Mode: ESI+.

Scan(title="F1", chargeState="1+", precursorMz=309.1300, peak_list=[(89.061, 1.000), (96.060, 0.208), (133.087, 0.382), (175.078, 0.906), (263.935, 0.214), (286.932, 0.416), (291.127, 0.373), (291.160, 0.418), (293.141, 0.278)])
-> Fragments with one fitting formula: 133.087 C6H13O3+, 89.061 C4H9O2+. No formula scored well. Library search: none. Retention 118 s.

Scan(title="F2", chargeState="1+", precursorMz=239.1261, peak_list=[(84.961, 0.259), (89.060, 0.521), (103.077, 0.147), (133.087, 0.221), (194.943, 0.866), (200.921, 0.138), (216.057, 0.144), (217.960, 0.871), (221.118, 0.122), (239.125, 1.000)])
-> Fragments with one fitting formula: 89.060 C4H9O2+. No formula scored well. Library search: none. Retention 120 s.

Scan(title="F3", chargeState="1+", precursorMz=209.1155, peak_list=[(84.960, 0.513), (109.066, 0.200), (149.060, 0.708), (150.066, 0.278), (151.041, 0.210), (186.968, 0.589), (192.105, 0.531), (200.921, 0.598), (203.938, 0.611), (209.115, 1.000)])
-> No formula scored well. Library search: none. Retention 121 s.

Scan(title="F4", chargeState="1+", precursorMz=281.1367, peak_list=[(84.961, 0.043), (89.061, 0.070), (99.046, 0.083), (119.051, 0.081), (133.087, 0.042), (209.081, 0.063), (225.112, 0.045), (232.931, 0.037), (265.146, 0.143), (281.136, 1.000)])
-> Best ion formula, uncertain: C13H22NaO5+. Another ion of the same compound would help confirm this. Retention 127 s.

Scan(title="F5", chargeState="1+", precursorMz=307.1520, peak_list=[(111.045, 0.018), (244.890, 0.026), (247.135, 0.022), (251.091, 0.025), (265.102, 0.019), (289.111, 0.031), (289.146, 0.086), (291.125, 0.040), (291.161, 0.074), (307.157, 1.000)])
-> Neutral losses: C4H8 to 251.091. Fragments with one fitting formula: 111.045 C6H7O2+. No formula scored well. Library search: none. Retention 129 s.

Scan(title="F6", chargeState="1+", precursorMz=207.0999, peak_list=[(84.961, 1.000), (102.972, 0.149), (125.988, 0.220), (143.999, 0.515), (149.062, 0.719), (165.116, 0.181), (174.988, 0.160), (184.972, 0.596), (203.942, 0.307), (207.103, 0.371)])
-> Ion formula C10H16NaO3+; adduct and structure open. Another ion of the same compound would help confirm this. Some main peaks are unassigned, so the spectrum may be mixed. Retention 135 s.

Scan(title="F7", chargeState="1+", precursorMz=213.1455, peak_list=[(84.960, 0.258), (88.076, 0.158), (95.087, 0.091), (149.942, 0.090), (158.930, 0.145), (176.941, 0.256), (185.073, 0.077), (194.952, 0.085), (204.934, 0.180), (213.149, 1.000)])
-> No formula scored well. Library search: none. Retention 136 s.

Scan(title="F8", chargeState="1+", precursorMz=471.1084, peak_list=[(97.006, 0.021), (140.070, 0.076), (174.816, 0.012), (177.070, 0.077, "C14H9+"), (217.060, 0.244, "C7H15NaO4P+"), (218.067, 0.014), (221.231, 0.012), (295.048, 0.148, "C8H18NaO6P2+"), (341.398, 0.013), (471.107, 1.000, "precursor")])
-> Tentatively CCC1(COP(C)(=O)OCC2(CC)COP(C)(=O)OC2)COP(C)(=O)OC1 (C15H31O9P3, [M+Na]+). Another ion of the same compound would help confirm this. Confidence 0.62. Retention 140 s.

Scan(title="F9", chargeState="1+", precursorMz=449.1258, peak_list=[(97.005, 0.124, "CH6O3P+"), (99.082, 0.063, "C6H11O+"), (177.067, 1.000, "C7H14O3P+"), (178.071, 0.108), (273.070, 0.060)])
-> Tentatively CCC1(COP(C)(=O)OCC2(CC)COP(C)(=O)OC2)COP(C)(=O)OC1 (C15H31O9P3, [M+H]+). Class: Organic phosphonic acids and derivatives. Confidence 0.66. Retention 140 s.
Chance of each structure for C15H31O9P3 [M+H]+: CCC1(COP(C)(=O)OCC2(CC)COP(C)(=O)OC2)COP(C)(=O)OC1 (0.66); none of these (0.34)

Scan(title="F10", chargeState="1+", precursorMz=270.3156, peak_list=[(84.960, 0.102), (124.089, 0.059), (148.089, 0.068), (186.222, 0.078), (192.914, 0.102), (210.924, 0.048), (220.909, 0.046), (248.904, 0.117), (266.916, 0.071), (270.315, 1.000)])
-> Best ion formula, uncertain: C18H40N+. This scan alone may not settle the call. Retention 141 s.

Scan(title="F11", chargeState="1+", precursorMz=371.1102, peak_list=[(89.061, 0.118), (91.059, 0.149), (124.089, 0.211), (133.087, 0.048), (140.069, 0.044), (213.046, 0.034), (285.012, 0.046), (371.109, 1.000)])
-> Likely siloxane background ion. This scan alone may not settle the call. Confidence 0.90. Retention 142 s.

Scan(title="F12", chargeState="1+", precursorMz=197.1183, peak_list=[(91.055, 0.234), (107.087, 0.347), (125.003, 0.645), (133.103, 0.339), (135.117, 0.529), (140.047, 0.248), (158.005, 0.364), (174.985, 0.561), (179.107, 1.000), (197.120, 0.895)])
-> Neutral losses: CH2O2 + H2O to 133.103. Fragments with one fitting formula: 135.117 C10H15+, 91.055 C7H7+. No formula scored well. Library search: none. Retention 149 s.

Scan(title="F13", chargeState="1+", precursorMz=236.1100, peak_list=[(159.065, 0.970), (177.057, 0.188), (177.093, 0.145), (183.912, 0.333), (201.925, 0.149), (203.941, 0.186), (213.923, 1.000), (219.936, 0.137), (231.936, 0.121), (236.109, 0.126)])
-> No formula scored well. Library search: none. Retention 152 s.

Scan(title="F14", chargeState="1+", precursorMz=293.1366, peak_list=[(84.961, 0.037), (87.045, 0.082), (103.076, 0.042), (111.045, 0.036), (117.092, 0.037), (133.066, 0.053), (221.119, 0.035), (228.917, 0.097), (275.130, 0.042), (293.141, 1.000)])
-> Fragments with one fitting formula: 117.092 C6H13O2+, 111.045 C6H7O2+, 103.076 C5H11O2+, 87.045 C4H7O2+. No formula scored well. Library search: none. Retention 152 s.

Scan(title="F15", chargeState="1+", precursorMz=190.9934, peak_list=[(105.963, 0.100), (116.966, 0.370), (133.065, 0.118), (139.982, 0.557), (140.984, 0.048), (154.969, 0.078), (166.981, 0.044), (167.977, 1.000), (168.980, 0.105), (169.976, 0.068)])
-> Likely inorganic or metal-containing ion. Confidence 0.80. Retention 154 s.

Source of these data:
Species named by the depositors: Homo sapiens
Acquired on: Q Exactive
Preparation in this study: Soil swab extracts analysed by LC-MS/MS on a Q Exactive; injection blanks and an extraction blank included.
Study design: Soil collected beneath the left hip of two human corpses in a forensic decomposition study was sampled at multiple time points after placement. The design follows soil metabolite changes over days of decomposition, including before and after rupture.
This injection: time: 4 days since placement; material: soil beneath corpse left hip; setting: pine forest; treatment: corpse decomposition; health: pre rupture
Project: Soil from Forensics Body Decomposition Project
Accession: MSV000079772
